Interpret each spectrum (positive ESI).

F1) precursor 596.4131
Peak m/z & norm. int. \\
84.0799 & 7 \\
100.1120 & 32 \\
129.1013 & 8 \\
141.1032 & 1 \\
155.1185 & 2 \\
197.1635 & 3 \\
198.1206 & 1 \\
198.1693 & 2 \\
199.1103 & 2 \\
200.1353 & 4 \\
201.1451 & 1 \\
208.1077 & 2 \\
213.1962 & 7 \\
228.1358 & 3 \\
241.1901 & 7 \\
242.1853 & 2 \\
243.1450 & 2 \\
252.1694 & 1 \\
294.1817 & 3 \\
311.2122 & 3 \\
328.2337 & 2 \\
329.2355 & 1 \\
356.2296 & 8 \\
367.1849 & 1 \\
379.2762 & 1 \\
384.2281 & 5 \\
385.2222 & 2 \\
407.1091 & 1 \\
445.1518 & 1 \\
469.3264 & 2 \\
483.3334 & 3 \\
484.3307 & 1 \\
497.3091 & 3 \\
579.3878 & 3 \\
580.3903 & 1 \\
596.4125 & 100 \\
Low-mass fragments fit 100.1120 C6H14N+, 84.0799 C5H10N+. RT 160 s.

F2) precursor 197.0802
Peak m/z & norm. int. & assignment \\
74.9334 & 9 &  \\
106.9887 & 6 &  \\
111.0525 & 9 &  \\
121.0272 & 7 & C7H5O2+ (C3H8O2 lost) \\
121.0649 & 8 & C8H9O+ (C2H4O3 lost) \\
123.0797 & 7 & C8H11O+ (C2H2O3 lost) \\
137.0583 & 35 &  \\
140.0717 & 7 &  \\
144.9632 & 10 &  \\
150.0414 & 8 &  \\
151.0405 & 7 &  \\
151.0739 & 34 &  \\
152.0756 & 12 &  \\
166.9477 & 6 &  \\
169.9415 & 7 &  \\
174.9717 & 14 &  \\
176.0138 & 6 &  \\
178.0626 & 9 &  \\
179.0695 & 100 & C10H11O3+ (H2O lost) \\
182.1078 & 10 &  \\
191.9844 & 6 &  \\
192.9824 & 8 &  \\
C10H13O4+; most likely C10H12O4 as [M+H]+. No structure assigned. (p = 0.83). RT 158 s.
Chance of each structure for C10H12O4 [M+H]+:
Xanthoxylin, COc1cc(O)c(C(C)=O)c(OC)c1, p=0.39
2',6'-Dimethoxy-4'-hydroxyacetophenone, COc1cc(O)cc(OC)c1C(C)=O, p=0.03
Curvulide B1, CC1OC(=O)C=CC(O)C=CC2OC12, p=0.03
something else, p=0.55

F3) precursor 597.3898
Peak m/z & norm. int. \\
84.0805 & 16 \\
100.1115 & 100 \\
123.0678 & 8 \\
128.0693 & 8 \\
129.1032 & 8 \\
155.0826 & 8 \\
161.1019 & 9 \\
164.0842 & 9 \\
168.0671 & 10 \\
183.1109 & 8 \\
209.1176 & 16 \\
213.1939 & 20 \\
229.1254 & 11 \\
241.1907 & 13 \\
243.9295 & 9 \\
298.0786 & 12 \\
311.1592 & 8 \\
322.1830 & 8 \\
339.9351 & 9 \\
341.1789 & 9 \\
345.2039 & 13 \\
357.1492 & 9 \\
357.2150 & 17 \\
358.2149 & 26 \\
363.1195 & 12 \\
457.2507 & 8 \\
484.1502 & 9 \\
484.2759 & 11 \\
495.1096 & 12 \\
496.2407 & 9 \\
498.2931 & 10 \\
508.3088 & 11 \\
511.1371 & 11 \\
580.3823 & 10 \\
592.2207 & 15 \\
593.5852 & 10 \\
Low-mass fragments fit 129.1032 C6H13N2O+, 100.1115 C6H14N+, 84.0805 C5H10N+. RT 168 s.

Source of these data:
Species: Homo sapiens
MS platform: impact
Clinical group: healthy
Time: day 18
Extract: ethanol-water (9:1)
Material: feces
Method: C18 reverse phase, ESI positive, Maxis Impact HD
Dataset: Malawi Legume Study
